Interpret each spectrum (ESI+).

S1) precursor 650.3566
117.0543:100[C5H9O3+ (*CCOCC(=O)OC)] 103.0386:52[C4H7O3+] 161.0805:11[C7H13O4+ (*CCOCCOCC(=O)OC)] 133.0856:8[C6H13O3+] 147.0649:7[C6H11O4+] 89.0593:7[C4H9O2+] 59.0488:6[C3H7O+] 87.0437:6[C4H7O2+] 131.0699:4[C6H11O3+] 103.0750:3
Identity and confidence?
[M+NH4]+ of C27H52O16, probably COC(=O)COCCOCCOCCOCCOCCOCCOCCOCCOCCOCCOCCOCC(=O)O. tR 483 s.
Structure candidates for C27H52O16 [M+NH4]+, most likely first: COC(=O)COCCOCCOCCOCCOCCOCCOCCOCCOCCOCCOCCOCC(=O)O: 0.71 | other: 0.29

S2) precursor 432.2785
143.0701:100[C7H11O3+] 99.0437:30[C5H7O2+] 319.1747:23[C15H27O7+] 87.0437:22[C4H7O2+] 89.0594:21[C4H9O2+] 133.0858:17[C6H13O3+] 231.1223:16[C11H19O5+] 304.1749:15 175.0963:12[C8H15O4+] 125.0594:11[C7H9O2+] 101.0594:11[C5H9O2+] 131.0701:10[C6H11O3+] 73.0281:9[C3H5O2+] 71.0488:7[C4H7O+] 111.0437:5[C6H7O2+] 103.0749:5[C5H11O2+] 59.0489:4[C3H7O+] 187.0962:4[C9H15O4+] 432.2790:4[C18H42NO10+ (precursor)] 177.1117:4 336.2011:4 113.0595:3 117.0544:3
What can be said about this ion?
Tentatively Nonaethylene glycol, OCCOCCOCCOCCOCCOCCOCCOCCOCCO or a related isomer (C18H38O10, [M+NH4]+). tR 475 s.
Structure candidates for C18H38O10 [M+NH4]+, most likely first: Nonaethylene glycol, OCCOCCOCCOCCOCCOCCOCCOCCOCCO: 0.25 | other: 0.75

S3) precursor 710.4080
349.2004:100[C20H29O5+] 175.1115:82[C12H15O+] 139.0752:70[C8H11O2+] 165.1271:69[C11H17O+] 94.0648:64[C6H8N+] 157.0858:58[C8H13O3+] 70.0285:47[C3H4NO+] 147.1166:46[C11H15+] 93.0695:44[C7H9+] 193.1222:41[C12H17O2+] 656.3799:39 341.2108:32[C22H29O3+] 323.1996:28[C22H27O2+] 551.3375:28 674.3875:27[C37H56NO10+ loss of 2 H2O] 359.2210:26[C22H31O4+] 172.0965:25[C8H14NO3+] 436.2311:18[C23H34NO7+] 109.0645:18[C7H9O+] 95.0490:17[C6H7O+] 154.0859:16[C8H12NO2+] 111.0802:16[C7H11O+] 692.3992:15[C37H58NO11+ loss of H2O] 111.0439:15[C6H7O2+] 137.0963:14[C9H13O+] 428.2424:13[C25H34NO5+] 217.1223:13[C14H17O2+] 569.3480:13
What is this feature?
Ion formula probably C37H60NO12+. tR 480 s.

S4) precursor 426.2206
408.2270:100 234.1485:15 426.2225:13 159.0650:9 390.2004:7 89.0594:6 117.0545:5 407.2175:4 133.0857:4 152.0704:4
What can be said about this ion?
Small ions: 159.0650 C7H11O4+, 117.0545 C5H9O3+, 89.0594 C4H9O2+. No formula scored well. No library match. tR 483 s.

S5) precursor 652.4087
87.0436:100[C4H7O2+] 89.0593:45[C4H9O2+] 133.0855:36[C6H13O3+] 113.0593:34[C6H9O2+] 131.0699:17[C6H11O3+] 177.1117:8[C8H17O4+] 107.0698:5[C4H11O3+] 117.0542:5[C5H9O3+] 73.0279:5[C3H5O2+] 117.0905:5[C6H13O2+] 175.0961:4[C8H15O4+] 157.0859:4[C8H13O3+] 95.0488:4[C6H7O+] 73.0644:4
Annotation?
[M+NH4]+ of C28H58O15; best candidate, uncertain: HO-PEG14-OH, OCCOCCOCCOCCOCCOCCOCCOCCOCCOCCOCCOCCOCCOCCO. tR 487 s.
Structure candidates for C28H58O15 [M+NH4]+, most likely first: HO-PEG14-OH, OCCOCCOCCOCCOCCOCCOCCOCCOCCOCCOCCOCCOCCOCCO: 0.69 | other: 0.31

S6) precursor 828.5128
89.0593:100[C4H9O2+ (*CCOCCO)] 133.0856:86[C6H13O3+ (*CCOCCOCCO)] 87.0437:22[C4H7O2+] 177.1118:15[C8H17O4+ (*CCOCCOCCOCCO)] 131.0699:7[C6H11O3+] 107.0698:6[C4H11O3+ (*OCCOCCO)] 117.0905:4
Best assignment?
[M+NH4]+ of C36H74O19, probably OCCOCCOCCOCCOCCOCCOCCOCCOCCOCCOCCOCCOCCOCCOCCOCCOCCOCCO. tR 475 s.
Structure candidates for C36H74O19 [M+NH4]+, most likely first: OCCOCCOCCOCCOCCOCCOCCOCCOCCOCCOCCOCCOCCOCCOCCOCCOCCOCCO: 0.70 | other: 0.30

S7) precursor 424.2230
406.2136:100[C23H33ClNO3+ loss of H2O] 234.1483:21[C14H20NO2+] 424.2245:13[C23H35ClNO4+ (precursor)] 388.2037:12[C23H31ClNO2+ loss of 2 H2O] 152.0702:6[C8H10NO2+]
Annotation?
Ion C23H35ClNO4+, likely [M+H]+ of C23H34ClNO4; structure open. This scan alone may not settle the call. tR 473 s.

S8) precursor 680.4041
117.0543:100[C5H9O3+] 89.0593:68[C4H9O2+] 133.0856:58[C6H13O3+] 73.0281:50[C3H5O2+] 87.0438:13[C4H7O2+] 177.1119:12[C8H17O4+] 161.0807:11[C7H13O4+] 103.0386:9[C4H7O3+] 59.0489:7[C3H7O+] 107.0699:7[C4H11O3+] 103.0750:6[C5H11O2+] 131.0703:4[C6H11O3+] 117.0906:4 205.1073:4
Which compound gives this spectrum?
Ion C29H62NO16+, likely [M+NH4]+ of C29H58O16; structure open. Class: Carboxylic acids and derivatives. tR 485 s.
Structure candidates for C29H58O16 [M+NH4]+, most likely first: O=COCCOCCOCCOCCOCCOCCOCCOCCOCCOCCOCCOCCOCCOCCO (in silico): 0.18 | O=C(O)CCOCCOCCOCCOCCOCCOCCOCCOCCOCCOCCOCCOCCOCCO: 0.07 | COC(=O)COCCOCCOCCOCCOCCOCCOCCOCCOCCOCCOCCOCCOCCO: 0.04 | other: 0.71

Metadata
Source given for the study: environmental samples
Mass spectrometer: LTQ Orbitrap Elite
Material: bulk seawater dissolved organic matter
Extract: solid phase extraction, PPL 200 mg
Data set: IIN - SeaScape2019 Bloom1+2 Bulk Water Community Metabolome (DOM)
